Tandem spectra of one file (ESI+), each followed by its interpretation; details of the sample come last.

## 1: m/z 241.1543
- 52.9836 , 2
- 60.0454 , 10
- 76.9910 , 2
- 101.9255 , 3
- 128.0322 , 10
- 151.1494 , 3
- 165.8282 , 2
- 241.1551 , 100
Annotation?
Low-mass fragments fit 60.0454 C2H6NO+. RT 8.2 min.

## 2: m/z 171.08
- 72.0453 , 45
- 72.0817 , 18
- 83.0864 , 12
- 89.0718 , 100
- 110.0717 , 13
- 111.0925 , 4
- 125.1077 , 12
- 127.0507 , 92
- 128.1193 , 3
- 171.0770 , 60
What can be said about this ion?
Low-mass fragments fit 83.0864 C6H11+. RT 8.2 min.

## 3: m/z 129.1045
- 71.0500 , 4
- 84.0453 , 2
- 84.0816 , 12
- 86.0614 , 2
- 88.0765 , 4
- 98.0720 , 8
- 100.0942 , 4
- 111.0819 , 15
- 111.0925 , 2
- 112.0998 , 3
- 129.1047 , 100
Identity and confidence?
Low-mass fragments fit 111.0925 C6H11N2+, 88.0765 C4H10NO+, 86.0614 C4H8NO+, 84.0816 C5H10N+, 84.0453 C4H6NO+, 71.0500 C4H7O+. Often a marker: 84.0816 (lysine or pipecolate immonium); isomers are possible. RT 8.1 min.

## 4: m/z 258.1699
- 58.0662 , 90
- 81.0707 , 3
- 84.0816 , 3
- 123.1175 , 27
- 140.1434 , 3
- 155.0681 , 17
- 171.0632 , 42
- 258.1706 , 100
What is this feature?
Low-mass fragments fit 123.1175 C9H15+, 58.0662 C3H8N+. RT 8.1 min.

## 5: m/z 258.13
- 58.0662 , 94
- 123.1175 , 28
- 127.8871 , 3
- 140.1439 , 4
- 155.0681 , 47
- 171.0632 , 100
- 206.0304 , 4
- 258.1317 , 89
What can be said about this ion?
Low-mass fragments fit 58.0662 C3H8N+. RT 8.1 min.

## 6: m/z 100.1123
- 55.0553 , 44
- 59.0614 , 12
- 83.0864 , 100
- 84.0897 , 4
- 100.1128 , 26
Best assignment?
Low-mass fragments fit 83.0864 C6H11+, 55.0553 C4H7+. RT 8.2 min.

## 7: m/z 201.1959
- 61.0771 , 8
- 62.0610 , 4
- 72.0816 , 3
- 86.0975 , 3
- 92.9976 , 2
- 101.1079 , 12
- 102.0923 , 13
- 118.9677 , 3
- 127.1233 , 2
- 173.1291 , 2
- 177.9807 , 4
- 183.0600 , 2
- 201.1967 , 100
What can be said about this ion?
Low-mass fragments fit 127.1233 C7H15N2+, 102.0923 C5H12NO+, 101.1079 C5H13N2+, 86.0975 C5H12N+, 72.0816 C4H10N+, 62.0610 C2H8NO+, 61.0771 C2H9N2+. Often a marker: 86.0975 (leucine or isoleucine immonium); isomers are possible. RT 8.2 min.

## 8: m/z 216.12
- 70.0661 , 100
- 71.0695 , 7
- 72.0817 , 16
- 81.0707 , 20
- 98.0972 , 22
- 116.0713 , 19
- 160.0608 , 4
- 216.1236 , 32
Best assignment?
Low-mass fragments fit 72.0817 C4H10N+. RT 8.2 min.

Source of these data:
Mass spectrometer: Q Exactive
Preparation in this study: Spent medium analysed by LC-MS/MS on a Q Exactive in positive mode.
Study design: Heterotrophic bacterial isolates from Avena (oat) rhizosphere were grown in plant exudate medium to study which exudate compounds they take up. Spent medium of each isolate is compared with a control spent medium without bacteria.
Run details: run type: medium control; treatment: no bacteria (control); method: Q Exactive, positive mode, LC-MS/MS; material: spent medium
Data set: Avena isolates exudates uptake
Keywords: Avena, isolates, exudates, uptake
MassIVE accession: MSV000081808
